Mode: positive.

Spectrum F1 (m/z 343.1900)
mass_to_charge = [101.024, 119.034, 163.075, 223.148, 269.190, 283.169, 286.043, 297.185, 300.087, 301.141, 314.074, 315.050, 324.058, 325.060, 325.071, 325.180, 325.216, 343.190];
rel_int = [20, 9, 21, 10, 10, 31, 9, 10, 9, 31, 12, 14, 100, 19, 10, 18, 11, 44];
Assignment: Tentative composition C21H27O4+. tR 33.1 min.

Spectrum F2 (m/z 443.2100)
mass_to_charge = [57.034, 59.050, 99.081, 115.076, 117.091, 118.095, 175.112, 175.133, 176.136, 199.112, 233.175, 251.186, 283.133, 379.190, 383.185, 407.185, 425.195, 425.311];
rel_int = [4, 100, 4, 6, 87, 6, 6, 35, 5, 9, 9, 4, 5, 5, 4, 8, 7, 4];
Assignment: Small ions: 117.091 C6H13O2+, 115.076 C6H11O2+, 59.050 C3H7O+. tR 33.1 min.

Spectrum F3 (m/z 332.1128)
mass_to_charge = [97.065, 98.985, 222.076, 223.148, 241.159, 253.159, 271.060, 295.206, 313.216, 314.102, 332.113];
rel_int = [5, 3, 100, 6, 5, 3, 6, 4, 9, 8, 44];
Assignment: Ion C17H18NO6+, likely [M+H]+ of C17H17NO6; structure open. tR 33.1 min.
Peaks:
332.113 C17H18NO6+ precursor
314.102 C17H16NO5+ loss of H2O
271.060 C15H11O5+ loss of C2H7NO
222.076 C11H12NO4+
97.065 C6H9O+

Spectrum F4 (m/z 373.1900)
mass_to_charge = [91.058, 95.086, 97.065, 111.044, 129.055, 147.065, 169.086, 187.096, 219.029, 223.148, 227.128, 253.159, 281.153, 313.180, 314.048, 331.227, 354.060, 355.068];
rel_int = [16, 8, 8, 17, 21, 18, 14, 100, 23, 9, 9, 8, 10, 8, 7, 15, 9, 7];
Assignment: Possibly a dimer of the ion at 187.096. Small ions: 111.044 C6H7O2+, 97.065 C6H9O+, 95.086 C7H11+. tR 33.1 min.

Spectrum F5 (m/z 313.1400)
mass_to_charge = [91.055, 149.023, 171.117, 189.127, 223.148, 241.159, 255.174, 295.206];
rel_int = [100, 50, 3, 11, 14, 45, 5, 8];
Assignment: Tentative composition C14H21N2O6+. Another ion of the same compound would help confirm this. tR 33.1 min.
Peaks:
189.127 C13H17O+
149.023 C8H5O3+
91.055 C7H7+

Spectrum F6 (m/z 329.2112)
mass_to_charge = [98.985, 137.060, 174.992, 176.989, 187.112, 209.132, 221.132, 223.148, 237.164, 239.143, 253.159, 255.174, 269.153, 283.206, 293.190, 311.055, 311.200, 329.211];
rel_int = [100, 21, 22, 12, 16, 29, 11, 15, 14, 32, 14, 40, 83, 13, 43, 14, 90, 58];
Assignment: Ion formula C21H29O3+; adduct and structure open. tR 33.2 min.
Peaks:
329.211 C21H29O3+ precursor
311.200 C21H27O2+ loss of H2O
293.190 C21H25O+ loss of 2 H2O
283.206 C20H27O+ loss of CH2O2
269.153 C18H21O2+ loss of C3H8O
255.174 C18H23O+ loss of C3H6O2
253.159 C18H21O+ loss of C3H8O2
239.143 C17H19O+ loss of C4H10O2
237.164 C18H21+ loss of C3H8O3
223.148 C17H19+
209.132 C16H17+
187.112 C13H15O+
137.060 C8H9O2+

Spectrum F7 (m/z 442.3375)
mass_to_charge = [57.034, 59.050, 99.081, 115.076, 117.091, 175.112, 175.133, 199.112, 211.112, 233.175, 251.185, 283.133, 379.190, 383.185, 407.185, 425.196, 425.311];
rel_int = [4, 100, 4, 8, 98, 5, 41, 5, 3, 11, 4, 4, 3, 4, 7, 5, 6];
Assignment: [M+NH4]+ of C21H44O8, probably PPG (7), CC(O)COC(C)COC(C)COC(C)COC(C)COC(C)COC(C)CO. Class: Organooxygen compounds. tR 33.2 min.
Peaks:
425.311 C21H45O8+ loss of NH3
233.175 C12H25O4+
199.112 C14H15O+
175.133 C9H19O3+
175.112 C12H15O+
117.091 C6H13O2+
115.076 C6H11O2+
59.050 C3H7O+
57.034 C3H5O+
Structure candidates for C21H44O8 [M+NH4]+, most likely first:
PPG (7), CC(O)COC(C)COC(C)COC(C)COC(C)COC(C)COC(C)CO, p=84%
CC(O)COCC(C)OCC(C)OCC(C)OCC(C)OCC(C)OCC(C)O, p=3%
something else, p=13%

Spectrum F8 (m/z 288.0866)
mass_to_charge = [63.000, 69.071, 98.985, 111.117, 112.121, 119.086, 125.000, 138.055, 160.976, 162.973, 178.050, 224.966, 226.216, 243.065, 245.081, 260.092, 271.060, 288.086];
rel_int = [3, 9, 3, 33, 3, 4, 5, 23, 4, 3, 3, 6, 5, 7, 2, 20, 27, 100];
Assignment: Tentative composition C15H14NO5+. tR 33.3 min.
Peaks:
288.086 C15H14NO5+ precursor
271.060 C15H11O5+ loss of NH3
260.092 C14H14NO4+ loss of CO
245.081 C14H13O4+ loss of HNCO
243.065 C14H11O4+ loss of CH3NO
178.050 C9H8NO3+
138.055 C7H8NO2+
119.086 C9H11+
69.071 C5H9+

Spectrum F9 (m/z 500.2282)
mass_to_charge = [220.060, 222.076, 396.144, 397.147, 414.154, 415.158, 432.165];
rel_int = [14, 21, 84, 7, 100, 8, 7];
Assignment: Ion C27H34NO8+, likely [M+H]+ of C27H33NO8; structure open. tR 33.3 min.
Peaks:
432.165 C22H26NO8+ loss of C5H8
414.154 C22H24NO7+ loss of C5H10O
396.144 C22H22NO6+
222.076 C11H12NO4+
220.060 C11H10NO4+

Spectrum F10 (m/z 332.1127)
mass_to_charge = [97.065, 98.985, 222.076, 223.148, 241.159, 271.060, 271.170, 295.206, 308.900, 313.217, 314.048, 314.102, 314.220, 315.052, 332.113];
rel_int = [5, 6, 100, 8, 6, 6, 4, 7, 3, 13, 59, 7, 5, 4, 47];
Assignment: Ion C17H18NO6+, likely [M+H]+ of C17H17NO6; structure open. tR 33.4 min.
Peaks:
332.113 C17H18NO6+ precursor
314.102 C17H16NO5+ loss of H2O
271.060 C15H11O5+ loss of C2H7NO
222.076 C11H12NO4+
97.065 C6H9O+

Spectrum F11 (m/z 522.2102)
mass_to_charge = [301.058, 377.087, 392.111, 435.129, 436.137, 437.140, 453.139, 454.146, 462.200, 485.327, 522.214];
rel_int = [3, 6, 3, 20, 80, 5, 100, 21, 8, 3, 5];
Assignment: Tentative composition C27H33NNaO8+. tR 33.4 min.
Peaks:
522.214 C27H33NNaO8+ precursor
453.139 C22H24NNaO8+•
436.137 C22H23NNaO7+ loss of C5H10O
435.129 C22H22NNaO7+•

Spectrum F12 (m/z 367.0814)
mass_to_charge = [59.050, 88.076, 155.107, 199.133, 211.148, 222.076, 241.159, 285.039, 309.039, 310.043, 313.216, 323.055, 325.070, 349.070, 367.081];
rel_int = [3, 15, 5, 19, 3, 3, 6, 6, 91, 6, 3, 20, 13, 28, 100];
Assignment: Ion C20H15O7+, likely [M+H]+ of C20H14O7; structure open. tR 33.4 min.
Peaks:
367.081 C20H15O7+ precursor
349.070 C20H13O6+ loss of H2O
325.070 C18H13O6+ loss of C2H2O
323.055 C18H11O6+ loss of C2H4O
309.039 C17H9O6+ loss of C3H6O
285.039 C15H9O6+ loss of C5H6O
Structure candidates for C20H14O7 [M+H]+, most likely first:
CC12CC=CC(O1)c1c(cc3c(c1O)C(=O)c1c(O)cc(O)cc1C3=O)O2, p=20%
something else, p=80%

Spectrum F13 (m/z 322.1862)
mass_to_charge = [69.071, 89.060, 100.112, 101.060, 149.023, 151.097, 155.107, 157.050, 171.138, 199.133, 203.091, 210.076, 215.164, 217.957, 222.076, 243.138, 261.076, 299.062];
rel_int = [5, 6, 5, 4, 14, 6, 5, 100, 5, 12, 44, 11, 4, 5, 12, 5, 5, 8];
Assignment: Ion C14H28NO7+, likely [M+NH4]+ of C14H24O7; structure open. tR 33.5 min.
Peaks:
215.164 C12H23O3+
203.091 C9H15O5+
199.133 C11H19O3+
171.138 C10H19O2+
157.050 C7H9O4+
155.107 C9H15O2+
151.097 C6H15O4+
149.023 C8H5O3+
101.060 C5H9O2+
89.060 C4H9O2+
69.071 C5H9+

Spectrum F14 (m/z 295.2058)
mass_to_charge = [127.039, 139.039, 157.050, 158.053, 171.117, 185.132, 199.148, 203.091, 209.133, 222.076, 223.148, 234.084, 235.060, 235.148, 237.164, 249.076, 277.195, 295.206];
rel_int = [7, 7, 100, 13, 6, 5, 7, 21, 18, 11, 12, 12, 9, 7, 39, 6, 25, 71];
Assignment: Tentative composition C21H27O+. Another ion of the same compound would help confirm this. tR 33.5 min.

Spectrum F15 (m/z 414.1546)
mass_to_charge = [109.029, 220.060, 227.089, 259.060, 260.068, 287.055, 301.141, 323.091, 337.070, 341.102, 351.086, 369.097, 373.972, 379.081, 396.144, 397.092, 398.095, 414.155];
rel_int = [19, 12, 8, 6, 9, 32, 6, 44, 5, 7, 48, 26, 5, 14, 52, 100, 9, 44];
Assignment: Ion C22H24NO7+, likely [M+H]+ of C22H23NO7; structure open. tR 33.5 min.
Peaks:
414.155 C22H24NO7+ precursor
396.144 C22H22NO6+ loss of H2O
369.097 C20H17O7+ loss of C2H7N
351.086 C20H15O6+ loss of C2H9NO
341.102 C19H17O6+ loss of C3H7NO
323.091 C19H15O5+ loss of C3H9NO2
287.055 C15H11O6+
259.060 C14H11O5+
220.060 C11H10NO4+
109.029 C6H5O2+

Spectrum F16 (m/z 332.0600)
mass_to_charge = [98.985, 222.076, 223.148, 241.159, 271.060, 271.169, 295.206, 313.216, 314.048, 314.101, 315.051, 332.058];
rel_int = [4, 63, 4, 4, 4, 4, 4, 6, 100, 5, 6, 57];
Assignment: Tentative formulas, best first: C16H14NO5S+ (47% of fragment height). tR 33.5 min.

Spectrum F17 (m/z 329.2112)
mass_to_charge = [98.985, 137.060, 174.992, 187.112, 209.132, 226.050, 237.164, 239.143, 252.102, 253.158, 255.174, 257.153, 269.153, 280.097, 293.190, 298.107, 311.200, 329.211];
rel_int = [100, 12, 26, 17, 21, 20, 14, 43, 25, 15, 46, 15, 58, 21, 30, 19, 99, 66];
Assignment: Ion formula C21H29O3+; adduct and structure open. tR 33.5 min.
Peaks:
329.211 C21H29O3+ precursor
311.200 C21H27O2+ loss of H2O
293.190 C21H25O+ loss of 2 H2O
269.153 C18H21O2+ loss of C3H8O
257.153 C17H21O2+ loss of C4H8O
255.174 C18H23O+ loss of C3H6O2
253.158 C18H21O+ loss of C3H8O2
239.143 C17H19O+ loss of C4H10O2
237.164 C18H21+ loss of C3H8O3
209.132 C16H17+
187.112 C13H15O+
137.060 C8H9O2+

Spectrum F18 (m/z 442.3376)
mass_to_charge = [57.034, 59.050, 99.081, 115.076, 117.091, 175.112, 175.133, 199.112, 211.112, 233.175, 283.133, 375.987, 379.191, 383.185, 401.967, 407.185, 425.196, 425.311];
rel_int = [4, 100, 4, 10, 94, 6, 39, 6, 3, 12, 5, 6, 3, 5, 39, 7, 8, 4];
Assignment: [M+NH4]+ of C21H44O8, probably PPG (7), CC(O)COC(C)COC(C)COC(C)COC(C)COC(C)COC(C)CO. Class: Organooxygen compounds. tR 33.5 min.
Peaks:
425.311 C21H45O8+ loss of NH3
233.175 C12H25O4+
199.112 C14H15O+
175.133 C9H19O3+
175.112 C12H15O+
117.091 C6H13O2+
115.076 C6H11O2+
99.081 C6H11O+
59.050 C3H7O+
57.034 C3H5O+
Structure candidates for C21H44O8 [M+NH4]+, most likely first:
PPG (7), CC(O)COC(C)COC(C)COC(C)COC(C)COC(C)COC(C)CO, p=82%
CC(O)COCC(C)OCC(C)OCC(C)OCC(C)OCC(C)OCC(C)O, p=3%
something else, p=15%

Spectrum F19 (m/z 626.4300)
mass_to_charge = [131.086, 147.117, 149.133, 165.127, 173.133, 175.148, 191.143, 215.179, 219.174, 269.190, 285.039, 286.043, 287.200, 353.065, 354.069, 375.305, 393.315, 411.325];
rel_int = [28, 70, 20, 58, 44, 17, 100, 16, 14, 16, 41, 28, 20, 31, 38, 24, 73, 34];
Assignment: Ion C34H60NO9+, likely [M+NH4]+ of C34H56O9; structure open. tR 33.6 min.
Peaks:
287.200 C19H27O2+
269.190 C19H25O+
219.174 C15H23O+
215.179 C16H23+
191.143 C13H19O+
175.148 C13H19+
173.133 C13H17+
165.127 C11H17O+
149.133 C11H17+
147.117 C11H15+
131.086 C10H11+

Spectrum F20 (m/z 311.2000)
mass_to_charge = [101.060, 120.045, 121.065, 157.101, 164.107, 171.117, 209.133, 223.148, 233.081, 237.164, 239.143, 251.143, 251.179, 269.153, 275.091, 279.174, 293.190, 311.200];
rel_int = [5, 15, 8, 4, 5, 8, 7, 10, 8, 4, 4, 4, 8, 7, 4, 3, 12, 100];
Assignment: Losses from the precursor: H2O to 293.190, CH4O to 279.174, C3H6 to 269.153, C2H4O2 to 251.179. Small ions: 171.117 C13H15+, 157.101 C12H13+, 121.065 C8H9O+, 101.060 C5H9O2+. tR 33.6 min.

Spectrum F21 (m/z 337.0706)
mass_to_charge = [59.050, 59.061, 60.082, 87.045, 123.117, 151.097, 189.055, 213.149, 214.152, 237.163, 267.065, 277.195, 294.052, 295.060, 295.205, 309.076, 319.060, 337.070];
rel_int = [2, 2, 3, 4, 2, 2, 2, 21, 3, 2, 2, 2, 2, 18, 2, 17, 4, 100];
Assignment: Ion C19H13O6+, likely [M+H]+ of C19H12O6; structure open. tR 33.8 min.
Peaks:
337.070 C19H13O6+ precursor
319.060 C19H11O5+ loss of H2O
309.076 C18H13O5+ loss of CO
295.060 C17H11O5+ loss of C2H2O
267.065 C16H11O4+ loss of C3H2O2
189.055 C11H9O3+

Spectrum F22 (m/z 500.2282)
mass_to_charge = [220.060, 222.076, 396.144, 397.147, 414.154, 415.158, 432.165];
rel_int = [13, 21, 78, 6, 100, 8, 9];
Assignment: Ion C27H34NO8+, likely [M+H]+ of C27H33NO8; structure open. tR 33.9 min.
Peaks:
432.165 C22H26NO8+ loss of C5H8
414.154 C22H24NO7+ loss of C5H10O
396.144 C22H22NO6+
222.076 C11H12NO4+
220.060 C11H10NO4+

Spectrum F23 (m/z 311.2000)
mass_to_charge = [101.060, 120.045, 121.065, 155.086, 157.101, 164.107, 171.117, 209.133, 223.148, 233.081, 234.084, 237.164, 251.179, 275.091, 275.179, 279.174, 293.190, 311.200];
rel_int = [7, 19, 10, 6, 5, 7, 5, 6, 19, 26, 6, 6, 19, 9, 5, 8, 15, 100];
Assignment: Losses from the precursor: H2O to 293.190, CH4O to 279.174, 2 H2O to 275.179, C2H4O2 to 251.179. Small ions: 171.117 C13H15+, 157.101 C12H13+, 155.086 C12H11+, 121.065 C8H9O+, 101.060 C5H9O2+. tR 33.9 min.

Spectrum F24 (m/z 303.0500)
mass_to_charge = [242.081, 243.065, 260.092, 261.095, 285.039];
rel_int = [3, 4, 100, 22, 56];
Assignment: Ion formula C15H11O7+; adduct and structure open. Much of the strong signal is not assigned to this ion. tR 34.0 min.

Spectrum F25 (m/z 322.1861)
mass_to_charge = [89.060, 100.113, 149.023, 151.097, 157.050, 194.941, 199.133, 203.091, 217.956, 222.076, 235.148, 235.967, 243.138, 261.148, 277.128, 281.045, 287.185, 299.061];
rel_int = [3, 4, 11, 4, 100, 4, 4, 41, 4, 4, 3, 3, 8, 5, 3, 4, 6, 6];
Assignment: Ion C14H28NO7+, likely [M+NH4]+ of C14H24O7; structure open. tR 34.0 min.
Peaks:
203.091 C9H15O5+
157.050 C7H9O4+
149.023 C8H5O3+

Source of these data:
Sample origin: Aspergillus nidulans
MS platform: Q Exactive
Preparation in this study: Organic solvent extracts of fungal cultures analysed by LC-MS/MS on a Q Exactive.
Strain: FGSC A4
Genotype: wild type
Extract: organic solvent extract
Project: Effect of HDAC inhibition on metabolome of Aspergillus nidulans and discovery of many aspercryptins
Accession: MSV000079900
